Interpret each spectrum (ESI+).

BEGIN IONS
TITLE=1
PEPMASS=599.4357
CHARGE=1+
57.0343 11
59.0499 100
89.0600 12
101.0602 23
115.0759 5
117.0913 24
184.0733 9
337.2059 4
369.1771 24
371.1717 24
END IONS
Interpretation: Tentatively CC(O)COC(C)COC(C)COC(C)COC(C)COCC(C)OCC(C)OCC(C)OCC(C)OCC(C)O or a related isomer (C30H62O11, [M+H]+). Confidence 0.52. Eluted at 29.9 min.
Peaks: 57.0343 C3H5O+ | 59.0499 C3H7O+ | 89.0600 C4H9O2+ | 101.0602 C5H9O2+ | 115.0759 C6H11O2+ | 117.0913 C6H13O2+
Ranked candidates for C30H62O11 [M+H]+: 30% PPG (10), CC(O)COC(C)COC(C)COC(C)COC(C)COC(C)COC(C)COC(C)COC(C)COC(C)CO | 13% CC(O)COC(C)COC(C)COC(C)COC(C)COCC(C)OCC(C)OCC(C)OCC(C)OCC(C)O | 57% something else

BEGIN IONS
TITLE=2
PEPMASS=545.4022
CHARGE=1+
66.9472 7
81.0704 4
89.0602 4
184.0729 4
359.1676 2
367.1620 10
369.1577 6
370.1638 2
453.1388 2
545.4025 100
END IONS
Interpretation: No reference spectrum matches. Formula: undetermined. Small ions: 89.0602 C4H9O2+, 81.0704 C6H9+. Commonly read as 89.0602 (polyethylene glycol unit), though other structures fit. Eluted at 29.9 min.

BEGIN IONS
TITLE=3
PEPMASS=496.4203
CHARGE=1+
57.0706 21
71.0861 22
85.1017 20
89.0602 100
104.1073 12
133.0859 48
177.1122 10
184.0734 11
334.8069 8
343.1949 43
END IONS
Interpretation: Tentatively 3,6,9,12,15,18-Hexaoxadotriacontan-1-ol, CCCCCCCCCCCCCCOCCOCCOCCOCCOCCOCCO or a related isomer (C26H54O7, [M+NH4]+). Likely class: Organooxygen compounds. Confidence 0.55. Eluted at 29.9 min.
Peaks: 57.0706 C4H9+ | 71.0861 C5H11+ | 85.1017 C6H13+
Ranked candidates for C26H54O7 [M+NH4]+: 55% 3,6,9,12,15,18-Hexaoxadotriacontan-1-ol, CCCCCCCCCCCCCCOCCOCCOCCOCCOCCOCCO | 45% something else

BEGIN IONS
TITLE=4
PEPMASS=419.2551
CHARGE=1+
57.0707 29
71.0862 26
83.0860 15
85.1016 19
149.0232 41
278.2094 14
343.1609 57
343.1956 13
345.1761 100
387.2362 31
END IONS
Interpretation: Ion formula probably C23H40KO4+. This ion alone may not settle the call. Eluted at 29.9 min.

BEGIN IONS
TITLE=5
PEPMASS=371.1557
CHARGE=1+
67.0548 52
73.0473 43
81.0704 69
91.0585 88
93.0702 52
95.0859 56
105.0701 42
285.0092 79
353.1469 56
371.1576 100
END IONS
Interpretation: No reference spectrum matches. Formula: undetermined. Losses from the precursor: H2O to 353.1469. Small ions: 105.0701 C8H9+, 95.0859 C7H11+, 93.0702 C7H9+, 81.0704 C6H9+, 67.0548 C5H7+. Eluted at 29.9 min.

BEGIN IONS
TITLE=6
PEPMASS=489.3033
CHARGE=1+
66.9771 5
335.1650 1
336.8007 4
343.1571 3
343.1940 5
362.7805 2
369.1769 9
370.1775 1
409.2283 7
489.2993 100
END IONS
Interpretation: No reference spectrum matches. Formula: undetermined. Eluted at 29.9 min.

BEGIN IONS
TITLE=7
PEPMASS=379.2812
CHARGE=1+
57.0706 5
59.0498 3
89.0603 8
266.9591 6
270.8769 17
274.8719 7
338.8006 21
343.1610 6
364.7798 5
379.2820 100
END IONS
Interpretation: C21H40NaO4+; most likely C21H40O4 as [M+Na]+. No structure assigned. Eluted at 29.9 min.

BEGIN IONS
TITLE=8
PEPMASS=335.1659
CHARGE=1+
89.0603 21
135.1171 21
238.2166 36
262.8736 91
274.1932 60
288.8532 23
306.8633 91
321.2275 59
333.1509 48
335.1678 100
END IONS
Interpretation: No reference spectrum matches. Formula: undetermined. Small ions: 135.1171 C10H15+, 89.0603 C4H9O2+. Commonly read as 89.0603 (polyethylene glycol unit), though other structures fit. Eluted at 29.9 min.

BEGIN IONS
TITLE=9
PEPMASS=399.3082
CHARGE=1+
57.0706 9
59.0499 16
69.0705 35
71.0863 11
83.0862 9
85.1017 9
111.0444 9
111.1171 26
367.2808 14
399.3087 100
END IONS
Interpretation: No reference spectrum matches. Formula: undetermined. Small ions: 111.1171 C8H15+, 111.0444 C6H7O2+, 85.1017 C6H13+, 83.0862 C6H11+, 71.0863 C5H11+, 69.0705 C5H9+, 57.0706 C4H9+. Eluted at 30.0 min.

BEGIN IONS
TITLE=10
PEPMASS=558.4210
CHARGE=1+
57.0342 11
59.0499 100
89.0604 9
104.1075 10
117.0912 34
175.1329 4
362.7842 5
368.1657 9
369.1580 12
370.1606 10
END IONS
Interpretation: [M+NH4]+ of C27H56O10; best candidate, uncertain: PPG (9), CC(O)COC(C)COC(C)COC(C)COC(C)COC(C)COC(C)COC(C)COC(C)CO. Confidence 0.56. Eluted at 30.0 min.
Peaks: 57.0342 C3H5O+ | 59.0499 C3H7O+ | 89.0604 C4H9O2+ | 117.0912 C6H13O2+ | 175.1329 C9H19O3+
Ranked candidates for C27H56O10 [M+NH4]+: 56% PPG (9), CC(O)COC(C)COC(C)COC(C)COC(C)COC(C)COC(C)COC(C)COC(C)CO | 44% something else

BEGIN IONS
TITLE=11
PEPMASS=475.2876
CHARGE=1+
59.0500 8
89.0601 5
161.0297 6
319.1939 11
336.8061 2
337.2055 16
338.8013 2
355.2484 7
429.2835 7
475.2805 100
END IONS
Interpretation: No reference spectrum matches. Formula: undetermined. Losses from the precursor: CH2O2 to 429.2835. Small ions: 89.0601 C4H9O2+. Commonly read as 89.0601 (polyethylene glycol unit), though other structures fit. Eluted at 30.1 min.

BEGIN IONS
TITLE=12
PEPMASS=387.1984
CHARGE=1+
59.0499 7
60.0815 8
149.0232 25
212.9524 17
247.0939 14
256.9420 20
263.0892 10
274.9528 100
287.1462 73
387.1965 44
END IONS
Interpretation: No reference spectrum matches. Formula: undetermined. Small ions: 60.0815 C3H10N+, 59.0499 C3H7O+. Eluted at 30.1 min.

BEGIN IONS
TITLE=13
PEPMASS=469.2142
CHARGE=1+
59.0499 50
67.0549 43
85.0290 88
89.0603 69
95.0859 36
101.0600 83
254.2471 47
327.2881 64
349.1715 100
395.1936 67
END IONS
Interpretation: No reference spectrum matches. Formula: undetermined. Small ions: 101.0600 C5H9O2+, 95.0859 C7H11+, 89.0603 C4H9O2+, 85.0290 C4H5O2+, 67.0549 C5H7+. Commonly read as 89.0603 (polyethylene glycol unit), though other structures fit. Eluted at 30.1 min.

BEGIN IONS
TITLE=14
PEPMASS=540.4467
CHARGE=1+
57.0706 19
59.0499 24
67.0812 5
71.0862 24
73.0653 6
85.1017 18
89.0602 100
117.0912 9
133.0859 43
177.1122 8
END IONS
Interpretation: Tentatively CCCCCCCCCCCCCCOCCOCCOCCOCCOCCOCCOCCO or a related isomer (C28H58O8, [M+NH4]+). Likely class: Organooxygen compounds. Confidence 0.52. Eluted at 30.2 min.
Peaks: 57.0706 C4H9+ | 59.0499 C3H7O+ | 71.0862 C5H11+ | 73.0653 C4H9O+ | 85.1017 C6H13+ | 117.0912 C6H13O2+
Ranked candidates for C28H58O8 [M+NH4]+: 29% CCCCCCCCCCCCCCOCCOCCOCCOCCOCCOCCOCCO | 17% CCCCCCCCCCCCOCC(C)OCC(C)OCCOCCOCCOCCOCCO | 10% CCCCCCCCCCCCCOCC(C)OCCOCCOCCOCCOCCOCCO | 44% something else

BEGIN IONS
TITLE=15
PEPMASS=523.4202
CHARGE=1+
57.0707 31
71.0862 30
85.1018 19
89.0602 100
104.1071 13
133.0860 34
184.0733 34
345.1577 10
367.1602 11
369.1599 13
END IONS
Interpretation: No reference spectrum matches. Formula: undetermined. Small ions: 133.0860 C6H13O3+, 104.1071 C5H14NO+, 89.0602 C4H9O2+, 85.1018 C6H13+, 71.0862 C5H11+. Commonly read as 133.0860 (polyethylene glycol unit), 89.0602 (polyethylene glycol unit), though other structures fit. Eluted at 30.2 min.

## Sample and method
Source: Vulcanidas insolatus
Mass spectrometer: Q Exactive
Preparation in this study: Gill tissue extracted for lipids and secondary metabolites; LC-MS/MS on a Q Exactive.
Material: gill tissue
Project: Bathymodiolus comp
MassIVE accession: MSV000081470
